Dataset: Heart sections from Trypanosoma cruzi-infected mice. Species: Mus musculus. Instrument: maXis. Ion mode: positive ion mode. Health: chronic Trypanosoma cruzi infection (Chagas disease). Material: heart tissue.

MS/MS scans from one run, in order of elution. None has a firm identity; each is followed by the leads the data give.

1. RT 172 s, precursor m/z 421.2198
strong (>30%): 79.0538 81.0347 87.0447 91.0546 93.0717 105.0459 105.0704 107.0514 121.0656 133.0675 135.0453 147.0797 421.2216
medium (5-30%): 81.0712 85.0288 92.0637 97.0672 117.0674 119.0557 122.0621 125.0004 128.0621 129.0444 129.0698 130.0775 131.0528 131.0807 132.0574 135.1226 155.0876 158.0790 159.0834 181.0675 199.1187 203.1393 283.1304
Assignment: Ion formula probably C23H33O7+. This scan alone may not settle the call.

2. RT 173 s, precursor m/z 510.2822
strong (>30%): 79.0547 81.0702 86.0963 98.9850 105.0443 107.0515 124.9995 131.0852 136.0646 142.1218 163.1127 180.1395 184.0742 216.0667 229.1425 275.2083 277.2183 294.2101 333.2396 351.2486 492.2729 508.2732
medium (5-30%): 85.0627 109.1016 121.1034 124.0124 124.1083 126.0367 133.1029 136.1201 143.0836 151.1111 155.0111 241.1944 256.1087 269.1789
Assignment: Neutral losses: H2O to 492.2729. Low-mass fragments fit 163.1127 C11H15O+, 131.0852 C10H11+, 109.1016 C8H13+, 105.0443 C6H5N2+, 86.0963 C5H12N+, 81.0702 C6H9+, 79.0547 C6H7+.

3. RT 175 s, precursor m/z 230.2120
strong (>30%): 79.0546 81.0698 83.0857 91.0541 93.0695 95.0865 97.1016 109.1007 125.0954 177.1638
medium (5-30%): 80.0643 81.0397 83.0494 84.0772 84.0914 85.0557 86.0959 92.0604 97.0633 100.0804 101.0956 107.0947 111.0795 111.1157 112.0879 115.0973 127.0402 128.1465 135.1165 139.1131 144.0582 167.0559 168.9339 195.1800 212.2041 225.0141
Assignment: Formula candidates: C13H28NO2+ (66% of fragment height). Top candidate: [M+H]+ of C13H27NO2. Assuming C13H28NO2+: fragments: 177.1638 C13H21+, 135.1165 C10H15+, 125.0954 C8H13O+, 109.1007 C8H13+, 101.0956 C6H13O+, 97.1016 C7H13+, 95.0865 C7H11+, 93.0695 C7H9+, 91.0541 C7H7+, 86.0959 C5H12N+, 83.0857 C6H11+, 83.0494 C5H7O+, 81.0698 C6H9+, 79.0546 C6H7+.

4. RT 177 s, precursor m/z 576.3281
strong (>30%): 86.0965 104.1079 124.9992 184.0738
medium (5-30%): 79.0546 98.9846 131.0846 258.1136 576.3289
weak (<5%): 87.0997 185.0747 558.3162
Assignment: Likely formula C28H50NO9P ([M+H]+, ion C28H51NO9P+). Class: Glycerophospholipids.
Peaks:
- 79.0546 = C6H7+
- 86.0965 = C5H12N+
- 98.9846 = H4O4P+
- 104.1079 = C5H14NO+
- 124.9992 = C2H6O4P+
- 184.0738 = C5H15NO4P+
- 258.1136 = C15H16NO3+
- 558.3162 = C28H49NO8P+ (H2O lost)

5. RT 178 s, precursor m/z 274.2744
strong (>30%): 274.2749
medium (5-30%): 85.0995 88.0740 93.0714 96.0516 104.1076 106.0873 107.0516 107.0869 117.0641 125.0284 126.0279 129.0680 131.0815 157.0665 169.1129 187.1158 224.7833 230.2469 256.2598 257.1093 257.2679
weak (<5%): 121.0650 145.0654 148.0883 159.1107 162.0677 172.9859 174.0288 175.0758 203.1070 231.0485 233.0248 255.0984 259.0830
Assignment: Ion formula probably C16H36NO2+.

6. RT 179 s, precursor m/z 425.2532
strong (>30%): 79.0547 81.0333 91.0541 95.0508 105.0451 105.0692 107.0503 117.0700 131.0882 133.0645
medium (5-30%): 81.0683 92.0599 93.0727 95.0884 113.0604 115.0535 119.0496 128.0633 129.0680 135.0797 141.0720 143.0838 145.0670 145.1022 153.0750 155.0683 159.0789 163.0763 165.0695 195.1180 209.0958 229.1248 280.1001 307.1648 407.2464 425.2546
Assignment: Likely formula C23H36O7 ([M+H]+, ion C23H37O7+).
Peaks:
- 79.0547 = C6H7+
- 81.0333 = C5H5O+
- 91.0541 = C7H7+
- 105.0692 = C8H9+
- 107.0503 = C7H7O+
- 113.0604 = C6H9O2+
- 115.0535 = C9H7+
- 117.0700 = C9H9+
- 119.0496 = C8H7O+
- 133.0645 = C9H9O+
- 135.0797 = C9H11O+
- 145.1022 = C11H13+
- 153.0750 = C5H13O5+
- 163.0763 = C10H11O2+
- 165.0695 = C13H9+
- 195.1180 = C15H15+
- 209.0958 = C15H13O+
- 425.2546 = C23H37O7+ precursor

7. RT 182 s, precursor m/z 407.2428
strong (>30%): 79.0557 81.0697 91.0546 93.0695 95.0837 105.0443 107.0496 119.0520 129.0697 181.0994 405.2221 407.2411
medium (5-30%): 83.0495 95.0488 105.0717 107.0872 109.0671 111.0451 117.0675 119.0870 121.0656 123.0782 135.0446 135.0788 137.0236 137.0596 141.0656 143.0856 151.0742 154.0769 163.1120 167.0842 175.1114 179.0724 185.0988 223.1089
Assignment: Ion formula probably C23H35O6+.

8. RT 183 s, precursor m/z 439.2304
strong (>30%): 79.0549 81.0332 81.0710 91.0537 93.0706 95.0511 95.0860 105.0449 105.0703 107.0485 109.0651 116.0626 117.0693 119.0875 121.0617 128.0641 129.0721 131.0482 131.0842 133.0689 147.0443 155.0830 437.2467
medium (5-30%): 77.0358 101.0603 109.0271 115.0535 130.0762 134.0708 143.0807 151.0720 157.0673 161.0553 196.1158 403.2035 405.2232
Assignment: Ion formula probably C23H35O8+. This scan alone may not settle the call.

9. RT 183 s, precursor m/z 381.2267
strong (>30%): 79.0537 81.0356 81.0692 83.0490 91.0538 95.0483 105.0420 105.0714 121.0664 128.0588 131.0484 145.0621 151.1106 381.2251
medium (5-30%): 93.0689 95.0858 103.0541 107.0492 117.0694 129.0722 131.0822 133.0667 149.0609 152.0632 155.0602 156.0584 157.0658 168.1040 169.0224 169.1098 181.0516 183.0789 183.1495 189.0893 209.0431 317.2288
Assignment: Likely formula C21H32O6 ([M+H]+, ion C21H33O6+).

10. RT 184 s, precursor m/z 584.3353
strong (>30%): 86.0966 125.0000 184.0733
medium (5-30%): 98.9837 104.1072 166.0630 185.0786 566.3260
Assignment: Tentatively the lipid LPC 22:6;O (C30H50NO8P, [M+H]+).
Peaks:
- 86.0966 = C5H12N+
- 98.9837 = H4O4P+
- 104.1072 = C5H14NO+
- 125.0000 = C2H6O4P+
- 166.0630 = C5H13NO3P+
- 184.0733 = C5H15NO4P+
- 566.3260 = C30H49NO7P+ (H2O lost)

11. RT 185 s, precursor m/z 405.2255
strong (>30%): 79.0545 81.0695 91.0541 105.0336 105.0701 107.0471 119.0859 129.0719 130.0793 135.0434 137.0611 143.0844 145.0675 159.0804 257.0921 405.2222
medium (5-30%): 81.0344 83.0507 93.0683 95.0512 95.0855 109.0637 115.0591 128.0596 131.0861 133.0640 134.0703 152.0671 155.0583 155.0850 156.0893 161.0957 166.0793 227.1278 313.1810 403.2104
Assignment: Low-mass fragments fit 155.0850 C12H11+, 131.0861 C10H11+, 119.0859 C9H11+, 105.0701 C8H9+, 95.0855 C7H11+, 91.0541 C7H7+, 81.0695 C6H9+, 81.0344 C5H5O+, 79.0545 C6H7+.

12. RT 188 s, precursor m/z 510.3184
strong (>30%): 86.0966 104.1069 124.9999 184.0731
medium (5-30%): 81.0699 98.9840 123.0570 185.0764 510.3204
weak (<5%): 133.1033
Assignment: Tentatively the lipid LPC 16:1;O (C24H48NO8P, [M+H]+).
Peaks:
- 81.0699 = C6H9+
- 86.0966 = C5H12N+
- 98.9840 = H4O4P+
- 104.1069 = C5H14NO+
- 124.9999 = C2H6O4P+
- 184.0731 = C5H15NO4P+

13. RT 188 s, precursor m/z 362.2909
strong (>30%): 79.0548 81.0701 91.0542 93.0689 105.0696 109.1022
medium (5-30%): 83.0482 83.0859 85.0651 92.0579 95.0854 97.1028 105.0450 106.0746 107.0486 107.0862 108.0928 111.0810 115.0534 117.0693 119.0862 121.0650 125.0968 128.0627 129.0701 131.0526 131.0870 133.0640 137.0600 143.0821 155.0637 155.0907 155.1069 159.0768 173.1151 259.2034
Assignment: Probably FA 18:1;O3 methyl ester, C19H36O5, as [M+NH4]+.
Peaks:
- 79.0548 = C6H7+
- 81.0701 = C6H9+
- 83.0859 = C6H11+
- 85.0651 = C5H9O+
- 91.0542 = C7H7+
- 95.0854 = C7H11+
- 105.0696 = C8H9+
- 107.0486 = C7H7O+
- 107.0862 = C8H11+
- 109.1022 = C8H13+
- 111.0810 = C7H11O+
- 115.0534 = C9H7+
- 117.0693 = C9H9+
- 119.0862 = C9H11+
- 121.0650 = C8H9O+
- 125.0968 = C8H13O+
- 128.0627 = C10H8+•
- 129.0701 = C10H9+
- 133.0640 = C9H9O+
- 137.0600 = C8H9O2+
- 155.1069 = C9H15O2+

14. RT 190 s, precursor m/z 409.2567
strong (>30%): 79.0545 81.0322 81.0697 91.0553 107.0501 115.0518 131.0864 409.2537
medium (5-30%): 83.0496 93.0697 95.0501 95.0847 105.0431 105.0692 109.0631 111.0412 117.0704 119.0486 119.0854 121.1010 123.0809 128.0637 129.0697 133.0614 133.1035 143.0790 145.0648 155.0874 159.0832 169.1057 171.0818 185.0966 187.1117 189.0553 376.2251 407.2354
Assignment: Low-mass fragments fit 131.0864 C10H11+, 129.0697 C10H9+, 123.0809 C8H11O+, 121.1010 C9H13+, 119.0854 C9H11+, 117.0704 C9H9+, 107.0501 C7H7O+, 105.0692 C8H9+, 95.0501 C6H7O+, 93.0697 C7H9+, 91.0553 C7H7+, 83.0496 C5H7O+, 81.0697 C6H9+, 79.0545 C6H7+.

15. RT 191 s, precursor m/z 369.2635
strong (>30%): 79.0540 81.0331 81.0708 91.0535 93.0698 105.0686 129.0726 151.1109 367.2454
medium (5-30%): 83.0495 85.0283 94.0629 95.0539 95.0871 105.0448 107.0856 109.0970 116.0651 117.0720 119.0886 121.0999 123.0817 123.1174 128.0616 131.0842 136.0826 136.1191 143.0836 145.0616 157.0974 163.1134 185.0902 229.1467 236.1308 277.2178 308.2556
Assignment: Likely formula C21H36O5 ([M+H]+, ion C21H37O5+).

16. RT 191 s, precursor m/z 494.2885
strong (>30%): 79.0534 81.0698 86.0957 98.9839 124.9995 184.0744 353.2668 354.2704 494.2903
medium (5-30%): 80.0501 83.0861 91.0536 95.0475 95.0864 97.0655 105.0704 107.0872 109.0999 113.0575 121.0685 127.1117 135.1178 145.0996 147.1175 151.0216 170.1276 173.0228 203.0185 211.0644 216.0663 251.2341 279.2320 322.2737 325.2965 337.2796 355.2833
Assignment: Composition C23H45NO8P+; not identified further. Class: Glycerophospholipids. This scan alone may not settle the call.
Peaks:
- 79.0534 = C6H7+
- 80.0501 = C5H6N+
- 81.0698 = C6H9+
- 83.0861 = C6H11+
- 86.0957 = C5H12N+
- 91.0536 = C7H7+
- 95.0864 = C7H11+
- 97.0655 = C6H9O+
- 98.9839 = H4O4P+
- 105.0704 = C8H9+
- 124.9995 = C2H6O4P+
- 127.1117 = C8H15O+
- 135.1178 = C10H15+
- 147.1175 = C11H15+
- 184.0744 = C5H15NO4P+
- 211.0644 = C13H9NO2+•
- 216.0663 = C12H10NO3+
- 279.2320 = C18H31O2+
- 322.2737 = C20H36NO2+
- 353.2668 = C21H37O4+
- 355.2833 = C21H39O4+
- 494.2903 = C23H45NO8P+ precursor
